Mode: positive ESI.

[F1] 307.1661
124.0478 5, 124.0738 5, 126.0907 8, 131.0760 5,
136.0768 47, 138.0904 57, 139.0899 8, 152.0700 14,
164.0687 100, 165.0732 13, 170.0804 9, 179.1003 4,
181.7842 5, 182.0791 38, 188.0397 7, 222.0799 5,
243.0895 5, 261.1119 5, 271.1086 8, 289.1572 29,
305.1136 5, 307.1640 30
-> Composition C16H23N2O4+; not identified further. RT 2.8 min.

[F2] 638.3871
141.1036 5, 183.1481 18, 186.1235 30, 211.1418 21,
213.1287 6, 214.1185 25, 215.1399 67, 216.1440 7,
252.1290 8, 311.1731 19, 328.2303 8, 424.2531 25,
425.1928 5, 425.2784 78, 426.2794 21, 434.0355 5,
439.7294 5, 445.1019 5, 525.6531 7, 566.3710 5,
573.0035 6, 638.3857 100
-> Ion C30H52N7O8+, likely [M+H]+ of C30H51N7O8; structure open. Confidence 0.87. RT 3.0 min.
Assigned peaks: 638.3857 C30H52N7O8+ precursor | 566.3710 C27H48N7O6+ loss of C3H4O2 | 425.1928 C20H29N2O8+ | 252.1290 C7H18N5O5+ | 215.1399 C10H19N2O3+ | 214.1185 C9H16N3O3+ | 213.1287 C15H17O+ | 211.1418 C6H19N4O4+ | 186.1235 C8H16N3O2+ | 141.1036 C7H13N2O+

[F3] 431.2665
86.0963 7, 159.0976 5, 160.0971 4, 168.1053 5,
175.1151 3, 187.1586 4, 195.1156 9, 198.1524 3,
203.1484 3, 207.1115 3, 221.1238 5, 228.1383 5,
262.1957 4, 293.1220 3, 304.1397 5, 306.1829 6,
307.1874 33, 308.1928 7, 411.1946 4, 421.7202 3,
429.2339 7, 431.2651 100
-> Fragments with one fitting formula: 86.0963 C5H12N+. Commonly read as 86.0963 (leucine or isoleucine immonium), though other structures fit. RT 2.9 min.

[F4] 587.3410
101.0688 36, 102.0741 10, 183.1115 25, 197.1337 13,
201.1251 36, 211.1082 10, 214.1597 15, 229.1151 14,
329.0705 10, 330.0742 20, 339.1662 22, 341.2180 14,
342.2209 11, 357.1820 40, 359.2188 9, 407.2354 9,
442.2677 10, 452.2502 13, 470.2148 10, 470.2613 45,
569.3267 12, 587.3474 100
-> Best ion formula, uncertain: C26H47N6O9+. This scan alone may not settle the call. Confidence 0.79. RT 2.7 min.
Assigned peaks: 587.3474 C26H47N6O9+ precursor | 569.3267 C26H45N6O8+ loss of H2O | 470.2613 C21H36N5O7+ loss of C5H11NO2 | 470.2148 C21H32N3O9+ loss of C5H15N3 | 452.2502 C21H34N5O6+ loss of C5H13NO3 | 329.0705 C11H13N4O8+ | 229.1151 C5H17N4O6+ | 214.1597 C15H20N+ | 211.1082 C10H15N2O3+ | 201.1251 C9H17N2O3+ | 197.1337 C15H17+

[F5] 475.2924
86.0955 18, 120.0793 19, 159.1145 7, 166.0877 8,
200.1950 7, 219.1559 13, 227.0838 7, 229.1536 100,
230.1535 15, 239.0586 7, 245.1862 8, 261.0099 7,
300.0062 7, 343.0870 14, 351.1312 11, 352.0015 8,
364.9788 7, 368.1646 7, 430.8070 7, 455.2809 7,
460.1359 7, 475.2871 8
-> Best ion formula, uncertain: C25H39N4O5+. This scan alone may not settle the call. Confidence 0.78. RT 3.1 min.
Assigned peaks: 475.2871 C25H39N4O5+ precursor | 245.1862 C12H25N2O3+ | 230.1535 C15H20NO+ | 229.1536 C11H21N2O3+ | 166.0877 C9H12NO2+ | 159.1145 C7H15N2O2+ | 86.0955 C5H12N+

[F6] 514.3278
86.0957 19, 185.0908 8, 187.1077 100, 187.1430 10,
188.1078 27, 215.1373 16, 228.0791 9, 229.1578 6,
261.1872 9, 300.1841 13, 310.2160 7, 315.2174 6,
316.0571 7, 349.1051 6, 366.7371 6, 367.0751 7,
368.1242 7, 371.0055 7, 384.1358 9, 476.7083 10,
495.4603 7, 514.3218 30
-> Ion C24H44N5O7+, likely [M+H]+ of C24H43N5O7; structure open. This scan alone may not settle the call. Confidence 0.74. RT 2.7 min.
Assigned peaks: 514.3218 C24H44N5O7+ precursor | 315.2174 C17H31O5+ loss of C7H13N5O2 | 300.1841 C15H26NO5+ | 261.1872 C17H25O2+ | 188.1078 C12H14NO+ | 187.1077 C8H15N2O3+ | 86.0957 C5H12N+

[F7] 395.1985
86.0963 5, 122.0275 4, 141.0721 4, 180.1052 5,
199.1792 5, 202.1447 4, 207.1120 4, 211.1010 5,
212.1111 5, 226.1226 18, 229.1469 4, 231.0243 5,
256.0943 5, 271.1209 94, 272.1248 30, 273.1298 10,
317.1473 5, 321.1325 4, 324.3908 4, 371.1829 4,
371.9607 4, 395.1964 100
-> Ion C23H27N2O4+, likely [M+H]+ of C23H26N2O4; structure open. This scan alone may not settle the call. Confidence 0.70. RT 2.9 min.
Assigned peaks: 395.1964 C23H27N2O4+ precursor | 317.1473 C17H21N2O4+ loss of C6H6 | 226.1226 C15H16NO+ loss of C8H11NO3 | 207.1120 C11H15N2O2+ loss of C12H12O2 | 202.1447 C10H20NO3+ loss of C13H7NO | 86.0963 C5H12N+

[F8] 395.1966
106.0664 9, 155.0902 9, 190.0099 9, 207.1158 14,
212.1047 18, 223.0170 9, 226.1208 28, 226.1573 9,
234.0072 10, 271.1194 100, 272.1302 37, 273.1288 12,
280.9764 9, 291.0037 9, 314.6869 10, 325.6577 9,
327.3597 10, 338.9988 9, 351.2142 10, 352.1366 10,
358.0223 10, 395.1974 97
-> Ion C23H27N2O4+, likely [M+H]+ of C23H26N2O4; structure open. This scan alone may not settle the call. Confidence 0.77. RT 3.0 min.
Assigned peaks: 395.1974 C23H27N2O4+ precursor | 273.1288 C20H17O+ loss of C3H10N2O3 | 272.1302 C16H18NO3+ loss of C7H9NO | 207.1158 C16H15+ loss of C7H12N2O4 | 106.0664 C7H8N+

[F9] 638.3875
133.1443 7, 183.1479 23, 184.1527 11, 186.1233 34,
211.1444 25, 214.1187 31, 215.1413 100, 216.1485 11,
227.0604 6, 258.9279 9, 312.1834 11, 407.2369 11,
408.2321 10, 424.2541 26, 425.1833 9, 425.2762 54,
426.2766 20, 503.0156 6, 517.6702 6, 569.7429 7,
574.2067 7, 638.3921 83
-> Ion C30H52N7O8+, likely [M+H]+ of C30H51N7O8; structure open. Confidence 0.84. RT 3.0 min.
Assigned peaks: 638.3921 C30H52N7O8+ precursor | 425.1833 C17H25N6O7+ | 408.2321 C17H34N3O8+ | 216.1485 C13H18N3+ | 214.1187 C9H16N3O3+ | 211.1444 C11H19N2O2+ | 186.1233 C8H16N3O2+ | 133.1443 C5H17N4+

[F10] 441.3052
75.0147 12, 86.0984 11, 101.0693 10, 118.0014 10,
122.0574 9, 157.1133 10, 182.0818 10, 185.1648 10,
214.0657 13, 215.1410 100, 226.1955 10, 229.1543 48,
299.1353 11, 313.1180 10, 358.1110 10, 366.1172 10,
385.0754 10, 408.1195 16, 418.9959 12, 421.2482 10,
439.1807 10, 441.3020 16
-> Best ion formula, uncertain: C22H41N4O5+. This scan alone may not settle the call. Confidence 0.68. RT 2.9 min.
Assigned peaks: 299.1353 C12H19N4O5+ loss of C10H22 | 229.1543 C11H21N2O3+ | 215.1410 C10H19N2O3+ | 185.1648 C10H21N2O+ | 182.0818 C9H12NO3+

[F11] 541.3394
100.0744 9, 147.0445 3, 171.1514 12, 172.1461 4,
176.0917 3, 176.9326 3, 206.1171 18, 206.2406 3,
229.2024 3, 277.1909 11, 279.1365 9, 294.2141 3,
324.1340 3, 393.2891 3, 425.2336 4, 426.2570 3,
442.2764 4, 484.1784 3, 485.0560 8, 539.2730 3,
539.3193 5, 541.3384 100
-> Best ion formula, uncertain: C30H45N4O5+. This scan alone may not settle the call. Confidence 0.78. RT 2.7 min.
Assigned peaks: 541.3384 C30H45N4O5+ precursor | 426.2570 C28H32N3O+ loss of C2H13NO4 | 324.1340 C18H18N3O3+ | 277.1909 C16H25N2O2+ | 229.2024 C11H25N4O+ | 206.1171 C12H16NO2+ | 176.0917 C7H14NO4+ | 147.0445 C9H7O2+

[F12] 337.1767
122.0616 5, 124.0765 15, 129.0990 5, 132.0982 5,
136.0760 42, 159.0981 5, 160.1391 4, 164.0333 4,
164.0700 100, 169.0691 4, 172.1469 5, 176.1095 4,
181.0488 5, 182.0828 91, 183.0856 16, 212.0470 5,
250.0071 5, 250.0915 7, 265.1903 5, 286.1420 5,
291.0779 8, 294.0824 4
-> Ion C17H25N2O5+, likely [M+H]+ of C17H24N2O5; structure open. This scan alone may not settle the call. Confidence 0.73. RT 2.9 min.
Assigned peaks: 265.1903 C15H25N2O2+ loss of C2O3 | 182.0828 C9H12NO3+ loss of C8H13NO2 | 181.0488 C9H9O4+ loss of C8H16N2O | 164.0700 C9H10NO2+ loss of C8H15NO3 | 164.0333 C8H6NO3+ loss of C9H19NO2 | 136.0760 C8H10NO+ | 124.0765 C7H10NO+ | 122.0616 C7H8NO+

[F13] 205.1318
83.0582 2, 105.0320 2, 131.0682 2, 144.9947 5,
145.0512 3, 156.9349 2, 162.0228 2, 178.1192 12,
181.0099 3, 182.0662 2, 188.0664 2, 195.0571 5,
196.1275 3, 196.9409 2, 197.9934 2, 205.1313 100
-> Best ion formula, uncertain: C10H18N2NaO+. This scan alone may not settle the call. RT 3.0 min.

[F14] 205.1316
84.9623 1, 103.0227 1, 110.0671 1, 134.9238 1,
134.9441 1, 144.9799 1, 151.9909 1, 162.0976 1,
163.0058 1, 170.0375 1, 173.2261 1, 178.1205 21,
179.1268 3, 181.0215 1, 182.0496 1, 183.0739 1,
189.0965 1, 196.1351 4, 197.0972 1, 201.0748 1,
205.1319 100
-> Composition C10H18N2NaO+; not identified further. This scan alone may not settle the call. Confidence 0.91. RT 3.0 min.
Assigned peaks: 205.1319 C10H18N2NaO+ precursor | 178.1205 C9H17NNaO+ loss of HCN

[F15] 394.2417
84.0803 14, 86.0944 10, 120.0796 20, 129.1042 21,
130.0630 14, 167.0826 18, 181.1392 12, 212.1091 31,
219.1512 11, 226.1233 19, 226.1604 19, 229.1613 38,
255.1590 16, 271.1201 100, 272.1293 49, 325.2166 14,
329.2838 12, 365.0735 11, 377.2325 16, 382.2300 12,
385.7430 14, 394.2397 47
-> Best ion formula, uncertain: C18H36NO8+. This ion alone may not settle the call. Much of the strong signal is not assigned to this ion. RT 3.0 min.

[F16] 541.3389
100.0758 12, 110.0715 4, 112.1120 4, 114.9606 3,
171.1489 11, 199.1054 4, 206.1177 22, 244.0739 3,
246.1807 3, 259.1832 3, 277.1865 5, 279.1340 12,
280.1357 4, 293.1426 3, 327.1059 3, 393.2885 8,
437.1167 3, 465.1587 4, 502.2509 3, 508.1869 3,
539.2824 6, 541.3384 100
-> Ion C30H45N4O5+, likely [M+H]+ of C30H44N4O5; structure open. This scan alone may not settle the call. Confidence 0.77. RT 2.7 min.
Assigned peaks: 541.3384 C30H45N4O5+ precursor | 293.1426 C17H17N4O+ | 279.1340 C14H19N2O4+ | 277.1865 C11H25N4O4+ | 259.1832 C16H23N2O+ | 246.1807 C11H24N3O3+ | 206.1177 C12H16NO2+ | 199.1054 C4H15N4O5+ | 171.1489 C9H19N2O+ | 112.1120 C7H14N+ | 110.0715 C5H8N3+ | 100.0758 C5H10NO+
Chance of each structure for C30H44N4O5 [M+H]+: CC(=O)NCCCNCCCCN(CCCNC(=O)CCc1ccc(O)cc1)C(=O)CCc1ccc(O)cc1 (in silico): 14% | other: 86%

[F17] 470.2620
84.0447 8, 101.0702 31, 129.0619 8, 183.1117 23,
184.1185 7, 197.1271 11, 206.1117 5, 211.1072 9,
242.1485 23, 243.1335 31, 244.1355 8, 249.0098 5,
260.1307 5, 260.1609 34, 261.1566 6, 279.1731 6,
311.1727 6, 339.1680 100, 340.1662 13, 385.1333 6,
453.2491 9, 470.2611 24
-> Ion C26H36N3O5+, likely [M+H]+ of C26H35N3O5; structure open. This scan alone may not settle the call. Confidence 0.83. RT 2.8 min.
Assigned peaks: 470.2611 C26H36N3O5+ precursor | 340.1662 C19H22N3O3+ loss of C7H14O2 | 339.1680 C20H23N2O3+ loss of C6H13NO2 | 260.1609 C11H22N3O4+ | 260.1307 C15H18NO3+ | 243.1335 C11H19N2O4+ | 242.1485 C11H20N3O3+ | 211.1072 C10H15N2O3+ | 197.1271 C10H17N2O2+ | 183.1117 C9H15N2O2+ | 101.0702 C4H9N2O+ | 84.0447 C4H6NO+
Chance of each structure for C26H35N3O5 [M+H]+: COc1cc(C=CC(=O)NCCCCNCCCNC(=O)CCc2ccc(O)cc2)ccc1O (in silico): 11% | COc1cc(C=CC(=O)NCCCNCCCCNC(=O)CCc2ccc(O)cc2)ccc1O (in silico): 6% | other: 83%

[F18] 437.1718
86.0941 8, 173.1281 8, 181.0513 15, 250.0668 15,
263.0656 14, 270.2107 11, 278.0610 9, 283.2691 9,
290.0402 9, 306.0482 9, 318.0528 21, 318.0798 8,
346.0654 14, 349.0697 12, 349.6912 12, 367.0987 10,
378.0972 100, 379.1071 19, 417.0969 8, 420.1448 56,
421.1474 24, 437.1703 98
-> Best ion formula, uncertain: C24H25N2O6+. This scan alone may not settle the call. Confidence 0.72. RT 3.2 min.
Assigned peaks: 437.1703 C24H25N2O6+ precursor | 420.1448 C24H22NO6+ loss of NH3 | 378.0972 C21H16NO6+ loss of C3H9N | 349.0697 C20H13O6+ loss of C4H12N2 | 263.0656 C12H11N2O5+ loss of C12H14O | 181.0513 C9H9O4+ | 173.1281 C8H17N2O2+

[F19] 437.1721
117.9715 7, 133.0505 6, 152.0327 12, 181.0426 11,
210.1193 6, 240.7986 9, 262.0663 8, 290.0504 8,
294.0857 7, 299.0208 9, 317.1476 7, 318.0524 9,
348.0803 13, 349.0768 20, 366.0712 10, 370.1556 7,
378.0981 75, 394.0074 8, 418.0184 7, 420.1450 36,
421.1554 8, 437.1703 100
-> Best ion formula, uncertain: C24H25N2O6+. This scan alone may not settle the call. Confidence 0.72. RT 3.1 min.
Assigned peaks: 437.1703 C24H25N2O6+ precursor | 420.1450 C24H22NO6+ loss of NH3 | 378.0981 C21H16NO6+ loss of C3H9N | 317.1476 C17H21N2O4+ loss of C7H4O2 | 133.0505 C5H9O4+

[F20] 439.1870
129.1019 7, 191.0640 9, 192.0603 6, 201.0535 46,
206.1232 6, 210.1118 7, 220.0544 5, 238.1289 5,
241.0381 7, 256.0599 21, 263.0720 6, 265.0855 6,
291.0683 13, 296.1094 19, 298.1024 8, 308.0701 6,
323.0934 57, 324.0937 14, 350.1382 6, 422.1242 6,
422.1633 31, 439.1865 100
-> Composition C24H27N2O6+; not identified further. This scan alone may not settle the call. Confidence 0.93. RT 2.7 min.
Assigned peaks: 439.1865 C24H27N2O6+ precursor | 422.1633 C24H24NO6+ loss of NH3 | 350.1382 C21H20NO4+ loss of C3H7NO2 | 323.0934 C19H15O5+ loss of C5H12N2O | 296.1094 C21H14NO+ loss of C3H13NO5 | 265.0855 C17H13O3+ loss of C7H14N2O3 | 263.0720 C17H11O3+ loss of C7H16N2O3 | 256.0599 C14H10NO4+ loss of C10H17NO2 | 210.1118 C11H16NO3+ | 201.0535 C12H9O3+ | 129.1019 C6H13N2O+

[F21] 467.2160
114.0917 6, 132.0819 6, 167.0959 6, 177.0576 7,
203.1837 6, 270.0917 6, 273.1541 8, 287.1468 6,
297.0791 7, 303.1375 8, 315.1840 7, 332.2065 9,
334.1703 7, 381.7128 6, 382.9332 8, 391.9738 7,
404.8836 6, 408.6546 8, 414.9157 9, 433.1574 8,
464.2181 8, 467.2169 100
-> Best ion formula, uncertain: C24H32N2NaO6+. This ion alone may not settle the call. RT 3.1 min.

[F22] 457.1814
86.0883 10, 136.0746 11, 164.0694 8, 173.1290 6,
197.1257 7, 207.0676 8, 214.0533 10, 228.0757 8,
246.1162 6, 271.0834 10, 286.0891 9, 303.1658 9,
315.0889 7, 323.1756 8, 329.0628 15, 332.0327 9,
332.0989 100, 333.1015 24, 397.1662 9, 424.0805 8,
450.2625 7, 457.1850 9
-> No annotation. RT 2.9 min.

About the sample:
Source: Homo sapiens
Acquired on: impact
Clinical group: healthy
Extract: ethanol-water (9:1)
Time: day 2
Method: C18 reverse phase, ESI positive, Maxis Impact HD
Material: feces
Dataset: Malawi Legume Study
